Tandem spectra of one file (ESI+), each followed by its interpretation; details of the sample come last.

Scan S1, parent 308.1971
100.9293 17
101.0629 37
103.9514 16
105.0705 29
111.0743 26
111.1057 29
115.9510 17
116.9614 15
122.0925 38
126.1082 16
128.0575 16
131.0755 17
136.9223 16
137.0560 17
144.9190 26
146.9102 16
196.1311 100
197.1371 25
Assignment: Tentative composition C16H26N3O3+. This scan alone may not settle the call. Much of the strong signal is not assigned to this ion. It comes off at 901 s.

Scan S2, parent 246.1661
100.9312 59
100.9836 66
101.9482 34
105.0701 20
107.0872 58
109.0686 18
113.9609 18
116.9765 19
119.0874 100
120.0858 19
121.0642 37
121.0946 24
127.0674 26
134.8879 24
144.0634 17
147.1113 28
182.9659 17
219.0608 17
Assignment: No confident match or formula. It comes off at 904 s.

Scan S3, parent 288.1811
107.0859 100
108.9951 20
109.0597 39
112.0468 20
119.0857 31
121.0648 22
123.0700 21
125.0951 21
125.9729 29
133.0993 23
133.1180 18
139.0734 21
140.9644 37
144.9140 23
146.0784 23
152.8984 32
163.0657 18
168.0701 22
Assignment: Tentative composition C14H26NO5+. Much of the strong signal is not assigned to this ion. It comes off at 905 s.

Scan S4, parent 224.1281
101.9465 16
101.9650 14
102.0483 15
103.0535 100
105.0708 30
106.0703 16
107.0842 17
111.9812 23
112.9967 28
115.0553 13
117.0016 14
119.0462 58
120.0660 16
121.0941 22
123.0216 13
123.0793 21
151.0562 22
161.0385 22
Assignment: Tentative composition C12H18NO3+. Much of the strong signal is not assigned to this ion. It comes off at 910 s.

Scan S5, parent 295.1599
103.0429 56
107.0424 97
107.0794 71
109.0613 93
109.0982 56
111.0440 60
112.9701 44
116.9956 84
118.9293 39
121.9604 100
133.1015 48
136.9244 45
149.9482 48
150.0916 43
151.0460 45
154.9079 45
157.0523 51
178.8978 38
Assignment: Small ions: 150.0916 C9H12NO+. It comes off at 912 s.

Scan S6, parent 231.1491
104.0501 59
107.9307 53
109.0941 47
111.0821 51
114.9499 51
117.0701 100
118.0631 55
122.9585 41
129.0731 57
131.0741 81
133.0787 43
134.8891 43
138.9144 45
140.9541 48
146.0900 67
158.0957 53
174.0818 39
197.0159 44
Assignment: Tentative composition C14H19N2O+. Much of the strong signal is not assigned to this ion. It comes off at 914 s.

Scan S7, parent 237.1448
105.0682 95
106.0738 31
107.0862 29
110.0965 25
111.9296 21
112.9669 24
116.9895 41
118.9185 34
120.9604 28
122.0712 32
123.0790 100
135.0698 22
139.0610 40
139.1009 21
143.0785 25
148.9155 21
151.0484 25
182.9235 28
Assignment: Small ions: 122.0712 C6H8N3+. It comes off at 915 s.

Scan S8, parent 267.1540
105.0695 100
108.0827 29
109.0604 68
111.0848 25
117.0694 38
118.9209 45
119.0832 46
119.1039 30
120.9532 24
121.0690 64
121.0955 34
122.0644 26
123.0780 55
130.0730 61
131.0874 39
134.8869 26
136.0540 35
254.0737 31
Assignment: Mass differences fit C6H10O4 to 121.0955. Small ions: 117.0694 C9H9+, 105.0695 C8H9+. It comes off at 916 s.

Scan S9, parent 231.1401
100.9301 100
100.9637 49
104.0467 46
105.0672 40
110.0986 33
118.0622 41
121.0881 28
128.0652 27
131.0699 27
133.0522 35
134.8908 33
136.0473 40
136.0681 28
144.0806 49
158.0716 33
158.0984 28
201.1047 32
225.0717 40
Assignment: Not annotated. It comes off at 919 s.

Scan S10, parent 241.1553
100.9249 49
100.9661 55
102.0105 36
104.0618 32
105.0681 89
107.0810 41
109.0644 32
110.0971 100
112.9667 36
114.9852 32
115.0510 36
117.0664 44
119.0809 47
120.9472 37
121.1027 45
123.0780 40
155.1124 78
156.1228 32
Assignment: Tentative composition C12H21N2O3+. This scan alone may not settle the call. Much of the strong signal is not assigned to this ion. It comes off at 921 s.

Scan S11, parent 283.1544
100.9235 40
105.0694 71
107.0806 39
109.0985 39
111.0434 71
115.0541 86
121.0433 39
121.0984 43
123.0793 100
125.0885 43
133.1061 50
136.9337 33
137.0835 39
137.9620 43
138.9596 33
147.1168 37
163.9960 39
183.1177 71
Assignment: Likely formula C15H22O5 ([M+H]+, ion C15H23O5+). Much of the strong signal is not assigned to this ion. It comes off at 925 s.

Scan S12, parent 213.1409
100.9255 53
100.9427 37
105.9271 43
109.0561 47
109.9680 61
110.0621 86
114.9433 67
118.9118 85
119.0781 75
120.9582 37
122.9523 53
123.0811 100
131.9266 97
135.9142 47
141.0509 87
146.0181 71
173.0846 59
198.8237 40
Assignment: No annotation. It comes off at 931 s.

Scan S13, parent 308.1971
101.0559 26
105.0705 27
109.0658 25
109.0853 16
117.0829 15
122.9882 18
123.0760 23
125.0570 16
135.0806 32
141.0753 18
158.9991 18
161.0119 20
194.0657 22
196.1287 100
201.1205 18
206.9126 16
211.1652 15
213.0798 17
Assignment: Small ions: 135.0806 C9H11O+, 105.0705 C8H9+. It comes off at 933 s.

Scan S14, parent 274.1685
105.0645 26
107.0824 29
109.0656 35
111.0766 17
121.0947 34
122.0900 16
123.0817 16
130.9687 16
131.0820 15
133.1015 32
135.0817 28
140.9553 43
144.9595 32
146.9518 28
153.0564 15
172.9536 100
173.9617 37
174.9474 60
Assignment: Small ions: 109.0656 C7H9O+. It comes off at 935 s.

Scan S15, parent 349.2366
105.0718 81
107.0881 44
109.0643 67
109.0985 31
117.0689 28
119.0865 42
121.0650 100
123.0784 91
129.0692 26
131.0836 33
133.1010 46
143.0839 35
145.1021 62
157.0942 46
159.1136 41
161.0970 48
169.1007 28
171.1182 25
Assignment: Likely formula C21H32O4 ([M+H]+, ion C21H33O4+). Much of the strong signal is not assigned to this ion. It comes off at 937 s.

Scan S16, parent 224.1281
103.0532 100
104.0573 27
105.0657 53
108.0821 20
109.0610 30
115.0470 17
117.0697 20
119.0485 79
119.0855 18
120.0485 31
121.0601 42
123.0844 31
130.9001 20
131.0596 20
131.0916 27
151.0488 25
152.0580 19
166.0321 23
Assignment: Tentative composition C12H18NO3+. Much of the strong signal is not assigned to this ion. It comes off at 938 s.

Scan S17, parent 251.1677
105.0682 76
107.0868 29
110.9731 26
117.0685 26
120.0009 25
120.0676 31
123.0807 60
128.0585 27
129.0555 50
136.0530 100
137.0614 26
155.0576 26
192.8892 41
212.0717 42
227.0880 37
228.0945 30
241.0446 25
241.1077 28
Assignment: Unassigned. It comes off at 941 s.

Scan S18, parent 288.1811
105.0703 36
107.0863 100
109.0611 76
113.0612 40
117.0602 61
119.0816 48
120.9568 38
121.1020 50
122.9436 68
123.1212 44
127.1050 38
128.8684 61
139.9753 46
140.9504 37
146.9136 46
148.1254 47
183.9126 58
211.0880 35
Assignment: Tentative composition C14H26NO5+. Much of the strong signal is not assigned to this ion. It comes off at 944 s.

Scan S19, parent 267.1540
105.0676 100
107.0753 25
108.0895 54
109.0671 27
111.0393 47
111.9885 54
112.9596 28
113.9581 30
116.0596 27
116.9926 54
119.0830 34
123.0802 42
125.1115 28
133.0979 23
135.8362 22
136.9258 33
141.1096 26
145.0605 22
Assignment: No annotation. It comes off at 947 s.

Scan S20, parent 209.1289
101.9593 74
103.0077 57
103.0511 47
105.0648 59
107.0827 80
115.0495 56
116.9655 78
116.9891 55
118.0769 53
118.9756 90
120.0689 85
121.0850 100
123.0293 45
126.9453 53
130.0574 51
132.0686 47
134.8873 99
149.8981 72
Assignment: Small ions: 115.0495 C4H7N2O2+. It comes off at 948 s.

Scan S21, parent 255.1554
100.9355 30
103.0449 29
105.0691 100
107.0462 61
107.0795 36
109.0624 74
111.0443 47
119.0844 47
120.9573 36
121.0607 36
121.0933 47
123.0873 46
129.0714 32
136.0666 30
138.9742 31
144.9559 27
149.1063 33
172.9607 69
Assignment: No annotation. It comes off at 949 s.

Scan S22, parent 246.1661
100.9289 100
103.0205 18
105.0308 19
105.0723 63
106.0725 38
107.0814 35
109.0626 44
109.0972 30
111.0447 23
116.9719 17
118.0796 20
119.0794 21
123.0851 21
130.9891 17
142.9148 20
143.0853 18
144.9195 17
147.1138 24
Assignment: No confident match or formula. It comes off at 959 s.

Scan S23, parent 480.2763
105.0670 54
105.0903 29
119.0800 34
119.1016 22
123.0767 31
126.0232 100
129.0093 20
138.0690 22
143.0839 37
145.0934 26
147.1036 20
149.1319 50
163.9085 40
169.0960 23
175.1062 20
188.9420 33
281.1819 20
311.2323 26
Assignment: Small ions: 149.1319 C11H17+, 105.0903 C5H13O2+. It comes off at 961 s.

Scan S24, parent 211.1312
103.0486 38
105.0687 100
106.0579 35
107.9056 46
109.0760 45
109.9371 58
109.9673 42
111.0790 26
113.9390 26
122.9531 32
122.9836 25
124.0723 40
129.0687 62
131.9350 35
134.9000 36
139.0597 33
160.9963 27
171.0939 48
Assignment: No annotation. It comes off at 962 s.

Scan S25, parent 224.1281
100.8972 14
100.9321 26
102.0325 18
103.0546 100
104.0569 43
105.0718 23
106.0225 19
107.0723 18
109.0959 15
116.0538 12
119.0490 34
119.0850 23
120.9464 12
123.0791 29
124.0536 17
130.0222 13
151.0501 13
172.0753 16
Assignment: The ion is C12H18NO3+. Much of the strong signal is not assigned to this ion. It comes off at 964 s.

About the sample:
Listed for the study as a whole: rat, mouse
Acquired on: 6530 QTOF/MS
Preparation in this study: Plasma samples from orally dosed animals analysed by LC-MS/MS on an Agilent 6530 QTOF.
This injection: material: plasma
Project: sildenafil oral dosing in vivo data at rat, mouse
